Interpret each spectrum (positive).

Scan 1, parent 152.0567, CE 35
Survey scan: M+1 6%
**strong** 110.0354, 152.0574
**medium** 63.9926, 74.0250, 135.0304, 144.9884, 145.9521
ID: Composition C5H6N5O+; not identified further. Retention 5.1 min.

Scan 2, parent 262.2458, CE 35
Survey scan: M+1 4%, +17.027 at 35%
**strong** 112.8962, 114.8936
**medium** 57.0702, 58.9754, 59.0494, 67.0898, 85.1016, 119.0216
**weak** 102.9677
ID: Composition C15H33O3+; not identified further. The selected precursor is its M+1 isotope peak. Retention 5.1 min.

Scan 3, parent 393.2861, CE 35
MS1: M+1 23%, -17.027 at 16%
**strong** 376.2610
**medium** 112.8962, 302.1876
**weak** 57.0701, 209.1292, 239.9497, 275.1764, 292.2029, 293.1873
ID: Tentatively CC(C)(C)C(=O)Nc1cc(NC(=O)C(C)(C)C)cc(NC(=O)C(C)(C)C)c1 or a related isomer (C21H33N3O3, [M+NH4]+). Retention 5.1 min.
Annotated peaks: 376.2610 C21H34N3O3+ (NH3 lost); 292.2029 C16H26N3O2+; 209.1292 C11H17N2O2+; 57.0701 C4H9+
Structure candidates for C21H33N3O3 [M+NH4]+, most likely first: CC(C)(C)C(=O)Nc1cc(NC(=O)C(C)(C)C)cc(NC(=O)C(C)(C)C)c1: 0.36; none of these: 0.64

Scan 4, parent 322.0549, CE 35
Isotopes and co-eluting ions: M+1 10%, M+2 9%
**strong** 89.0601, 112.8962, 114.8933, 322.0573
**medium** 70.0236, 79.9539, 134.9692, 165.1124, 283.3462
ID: Composition C10H13KN5O5+; not identified further. Another ion of the same compound would help confirm this. Much of the strong signal is not assigned to this ion. Retention 5.1 min.

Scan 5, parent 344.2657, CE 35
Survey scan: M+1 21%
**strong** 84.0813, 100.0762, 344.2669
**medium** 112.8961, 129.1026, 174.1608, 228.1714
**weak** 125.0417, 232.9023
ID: Formula: undetermined. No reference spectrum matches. Retention 5.1 min.

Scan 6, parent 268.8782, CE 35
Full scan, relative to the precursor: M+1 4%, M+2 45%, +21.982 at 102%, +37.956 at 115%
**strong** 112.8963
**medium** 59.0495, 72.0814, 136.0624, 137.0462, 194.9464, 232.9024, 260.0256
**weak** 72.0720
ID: Reads as inorganic or metal-containing ion. Retention 5.1 min.

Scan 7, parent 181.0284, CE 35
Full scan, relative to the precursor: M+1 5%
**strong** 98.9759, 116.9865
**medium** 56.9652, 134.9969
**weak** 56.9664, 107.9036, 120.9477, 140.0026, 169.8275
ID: Reads as inorganic or metal-containing ion. Retention 5.1 min.

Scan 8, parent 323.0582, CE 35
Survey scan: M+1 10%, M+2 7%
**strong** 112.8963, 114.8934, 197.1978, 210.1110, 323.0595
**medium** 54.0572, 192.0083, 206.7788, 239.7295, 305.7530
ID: Reads as inorganic or metal-containing ion. A better scan would help confirm this. Retention 5.0 min.

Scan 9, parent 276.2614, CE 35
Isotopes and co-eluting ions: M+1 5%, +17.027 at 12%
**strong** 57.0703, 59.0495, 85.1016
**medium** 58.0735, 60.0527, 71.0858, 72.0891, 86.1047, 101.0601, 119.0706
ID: Ion C16H35O3+, likely [M+H]+ of C16H34O3; structure open. The selected precursor is its M+1 isotope peak. Retention 5.1 min.

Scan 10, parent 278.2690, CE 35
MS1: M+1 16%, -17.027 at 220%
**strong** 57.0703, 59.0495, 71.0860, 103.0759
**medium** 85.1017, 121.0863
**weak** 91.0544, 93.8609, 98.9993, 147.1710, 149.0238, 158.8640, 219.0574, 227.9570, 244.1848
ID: Tentatively 1-[2-(2-methoxyethoxy)ethoxy]decane, CCCCCCCCCCOCCOCCOC or a related isomer (C15H32O3, [M+NH4]+). Retention 5.0 min.
Annotated peaks: 121.0863 C5H13O3+; 103.0759 C5H11O2+; 85.1017 C6H13+; 71.0860 C5H11+; 59.0495 C3H7O+; 57.0703 C4H9+
Structure candidates for C15H32O3 [M+NH4]+, most likely first: 1-[2-(2-methoxyethoxy)ethoxy]decane, CCCCCCCCCCOCCOCCOC: 0.52; 2-(1-decoxypropan-2-yloxy)ethanol, CCCCCCCCCCOCC(C)OCCO: 0.04; none of these: 0.44

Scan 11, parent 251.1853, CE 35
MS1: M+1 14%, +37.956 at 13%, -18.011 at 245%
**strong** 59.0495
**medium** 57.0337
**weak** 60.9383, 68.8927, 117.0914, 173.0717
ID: Tentatively Tetrapropylene glycol, CC(O)COC(C)COC(C)COC(C)CO or a related isomer (C12H26O5, [M+H]+). Retention 5.1 min.
Annotated peaks: 117.0914 C6H13O2+; 59.0495 C3H7O+; 57.0337 C3H5O+
Structure candidates for C12H26O5 [M+H]+, most likely first: Tetrapropylene glycol, CC(O)COC(C)COC(C)COC(C)CO: 0.38; CC(O)COCC(C)OC(C)COCC(C)O: 0.07; 1-[2-[2-(2-hydroxypropoxy)propoxy]propoxy]propan-2-ol, CC(O)COCC(C)OCC(C)OCC(C)O: 0.06; 3-[3-[3-(3-hydroxypropoxy)propoxy]propoxy]propan-1-ol, OCCCOCCCOCCCOCCCO: 0.04; none of these: 0.45

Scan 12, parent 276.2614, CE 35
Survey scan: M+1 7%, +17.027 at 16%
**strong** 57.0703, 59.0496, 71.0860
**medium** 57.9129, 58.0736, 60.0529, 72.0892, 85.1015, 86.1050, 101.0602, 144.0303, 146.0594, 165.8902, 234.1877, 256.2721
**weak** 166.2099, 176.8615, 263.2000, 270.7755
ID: Ion C16H35O3+, likely [M+H]+ of C16H34O3; structure open. The selected precursor is its M+1 isotope peak. Retention 5.0 min.

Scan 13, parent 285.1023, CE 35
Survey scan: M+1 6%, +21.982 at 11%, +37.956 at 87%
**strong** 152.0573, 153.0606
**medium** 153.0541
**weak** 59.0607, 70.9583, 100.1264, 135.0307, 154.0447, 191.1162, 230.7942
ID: Ion C10H14N5O5+, likely [M+H]+ of C10H13N5O5; structure open. The selected precursor is its M+1 isotope peak. Retention 5.0 min.

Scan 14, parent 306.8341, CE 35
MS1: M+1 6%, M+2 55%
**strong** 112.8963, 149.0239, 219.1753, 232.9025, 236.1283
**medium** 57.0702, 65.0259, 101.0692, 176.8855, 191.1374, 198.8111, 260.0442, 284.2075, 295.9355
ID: Reads as inorganic or metal-containing ion. A better scan would help confirm this. Retention 5.1 min.

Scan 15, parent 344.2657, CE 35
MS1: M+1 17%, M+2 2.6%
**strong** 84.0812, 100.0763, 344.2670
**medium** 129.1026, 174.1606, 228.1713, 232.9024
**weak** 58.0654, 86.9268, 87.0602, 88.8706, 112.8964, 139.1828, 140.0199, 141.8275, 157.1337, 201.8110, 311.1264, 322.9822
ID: Formula: undetermined. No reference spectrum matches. Retention 5.0 min.

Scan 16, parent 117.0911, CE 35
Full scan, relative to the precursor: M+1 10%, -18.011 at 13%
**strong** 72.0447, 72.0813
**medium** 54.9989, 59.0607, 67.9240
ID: Ion formula probably C6H13O2+. Possibly formed in the source. Much of the strong signal is not assigned to this ion. Retention 5.1 min.

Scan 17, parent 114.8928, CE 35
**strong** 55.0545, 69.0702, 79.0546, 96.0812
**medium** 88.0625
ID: Formula: undetermined. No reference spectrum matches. The spectrum may be mixed. Retention 5.1 min.

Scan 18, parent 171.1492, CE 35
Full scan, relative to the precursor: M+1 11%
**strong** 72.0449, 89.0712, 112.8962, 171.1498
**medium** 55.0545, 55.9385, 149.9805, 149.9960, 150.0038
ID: Tentatively 3-Cyclohexyl-1,1-dimethylurea, CN(C)C(=O)NC1CCCCC1 (C9H18N2O, [M+H]+). Retention 5.1 min.
Annotated peaks: 171.1498 C9H19N2O+ precursor; 89.0712 C3H9N2O+ (C6H10 lost); 72.0449 C3H6NO+ (C6H13N lost); 55.0545 C4H7+
Structure candidates for C9H18N2O [M+H]+, most likely first: 3-Cyclohexyl-1,1-dimethylurea, CN(C)C(=O)NC1CCCCC1: 0.57; N,N,4,4,6-pentamethyl-5,6-dihydro-1,3-oxazin-2-amine, CC1CC(C)(C)N=C(N(C)C)O1: 0.05; none of these: 0.38

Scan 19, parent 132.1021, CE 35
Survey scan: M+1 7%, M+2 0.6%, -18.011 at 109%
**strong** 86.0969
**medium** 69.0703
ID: Ion C6H14NO2+, likely [M+H]+ of C6H13NO2; structure open. Retention 5.1 min.
Annotated peaks: 86.0969 C5H12N+ (CH2O2 lost); 69.0703 C5H9+ (CH5NO2 lost)
Structure candidates for C6H13NO2 [M+H]+, most likely first: Isoleucine, CCC(C)C(N)C(=O)O: 0.37; Leucine, CC(C)CC(N)C(=O)O: 0.08; Norleucine, CCCCC(N)C(=O)O: 0.06; none of these: 0.49

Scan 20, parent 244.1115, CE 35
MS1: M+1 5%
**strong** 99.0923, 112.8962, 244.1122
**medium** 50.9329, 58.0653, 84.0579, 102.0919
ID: Ion formula probably C10H18N3O2S+. A better scan would help confirm this. Retention 5.1 min.

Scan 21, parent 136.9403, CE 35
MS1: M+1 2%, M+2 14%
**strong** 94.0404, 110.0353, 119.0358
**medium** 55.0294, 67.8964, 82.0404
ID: Formula: undetermined. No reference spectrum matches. Retention 5.1 min.

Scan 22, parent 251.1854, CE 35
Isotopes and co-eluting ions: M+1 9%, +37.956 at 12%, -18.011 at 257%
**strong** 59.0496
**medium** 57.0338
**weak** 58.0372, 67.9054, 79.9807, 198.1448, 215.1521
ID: Tentatively Tetrapropylene glycol, CC(O)COC(C)COC(C)COC(C)CO (C12H26O5, [M+H]+). Class: Organooxygen compounds. Retention 5.1 min.
Annotated peaks: 59.0496 C3H7O+; 57.0338 C3H5O+
Structure candidates for C12H26O5 [M+H]+, most likely first: Tetrapropylene glycol, CC(O)COC(C)COC(C)COC(C)CO: 0.65; CC(O)COC(C)COCC(C)OCC(C)O: 0.05; none of these: 0.30

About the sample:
Sample origin: Vibrio cholerae
Mass spectrometer: Thermo Fusion Orbitrap
Strain: N16961 background
Material: bacterial cells
Method: hilic pos
Sample: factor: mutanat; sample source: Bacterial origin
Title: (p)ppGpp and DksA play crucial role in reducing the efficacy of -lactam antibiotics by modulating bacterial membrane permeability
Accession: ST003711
